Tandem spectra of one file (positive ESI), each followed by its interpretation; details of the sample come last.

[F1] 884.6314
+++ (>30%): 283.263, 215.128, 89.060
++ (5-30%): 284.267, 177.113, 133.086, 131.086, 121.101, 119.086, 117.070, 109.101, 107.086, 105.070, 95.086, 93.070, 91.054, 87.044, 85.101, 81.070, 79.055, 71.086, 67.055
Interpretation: By mass alone: 93.070 C7H9+, 89.060 C4H9O2+, 87.044 C4H7O2+, 81.070 C6H9+, 67.055 C5H7+. Often a marker: 89.060 (polyethylene glycol unit); isomers are possible. Elutes at 8.5 min.

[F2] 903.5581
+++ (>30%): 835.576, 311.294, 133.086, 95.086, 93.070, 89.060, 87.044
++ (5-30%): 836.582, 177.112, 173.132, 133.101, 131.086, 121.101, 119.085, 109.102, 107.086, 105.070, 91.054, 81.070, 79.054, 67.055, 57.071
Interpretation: By mass alone: 95.086 C7H11+, 93.070 C7H9+, 89.060 C4H9O2+, 87.044 C4H7O2+, 81.070 C6H9+. Often a marker: 89.060 (polyethylene glycol unit); isomers are possible. Elutes at 8.5 min.

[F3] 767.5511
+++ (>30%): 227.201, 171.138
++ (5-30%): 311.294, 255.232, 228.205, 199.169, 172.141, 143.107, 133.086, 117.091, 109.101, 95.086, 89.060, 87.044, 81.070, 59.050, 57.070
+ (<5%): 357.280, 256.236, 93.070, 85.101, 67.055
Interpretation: By mass alone: 143.107 C8H15O2+, 89.060 C4H9O2+, 87.044 C4H7O2+, 81.070 C6H9+, 59.050 C3H7O+. Often a marker: 89.060 (polyethylene glycol unit); isomers are possible. Elutes at 8.6 min.

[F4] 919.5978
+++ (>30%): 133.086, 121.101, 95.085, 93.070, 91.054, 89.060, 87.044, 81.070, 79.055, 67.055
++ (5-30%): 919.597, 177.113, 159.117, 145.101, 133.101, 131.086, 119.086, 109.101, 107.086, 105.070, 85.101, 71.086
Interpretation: By mass alone: 95.085 C7H11+, 89.060 C4H9O2+, 87.044 C4H7O2+, 81.070 C6H9+, 67.055 C5H7+. Often a marker: 89.060 (polyethylene glycol unit); isomers are possible. Elutes at 8.9 min.

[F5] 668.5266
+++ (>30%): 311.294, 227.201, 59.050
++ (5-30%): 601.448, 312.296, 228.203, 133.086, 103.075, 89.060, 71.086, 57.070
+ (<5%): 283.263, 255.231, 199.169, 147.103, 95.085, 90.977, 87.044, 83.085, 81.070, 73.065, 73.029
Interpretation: Assigned ions: 311.294 C20H39O2+, 227.201 C14H27O2+. Tentatively CCCCCCCCCCCCCCCCCC(=O)OCCOCCOCCOCCOCCOCCOCCOCCOC or a related isomer (C35H70O10, [M+NH4]+). Elutes at 9.0 min.
Chance of each structure for C35H70O10 [M+NH4]+: 67% CCCCCCCCCCCCCCCCCC(=O)OCCOCCOCCOCCOCCOCCOCCOCCOC; 33% not listed

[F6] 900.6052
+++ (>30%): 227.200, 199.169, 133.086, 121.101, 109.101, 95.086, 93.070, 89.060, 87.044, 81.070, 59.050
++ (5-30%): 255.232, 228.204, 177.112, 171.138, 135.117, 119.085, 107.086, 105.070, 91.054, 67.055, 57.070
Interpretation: A weak lead: Hex2Cer 34:1;O3, C46H87NO14, [M+Na]+. Another ion of the same compound would help confirm this. Elutes at 9.0 min.

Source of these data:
Organism: Homo sapiens
Instrument: Q Exactive
Study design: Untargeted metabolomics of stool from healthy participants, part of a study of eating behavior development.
Clinical group: healthy
Extract: ethanol-water (9:1)
Material: stool
Method: C18 RP-UHPLC, Q Exactive, positive mode
Study: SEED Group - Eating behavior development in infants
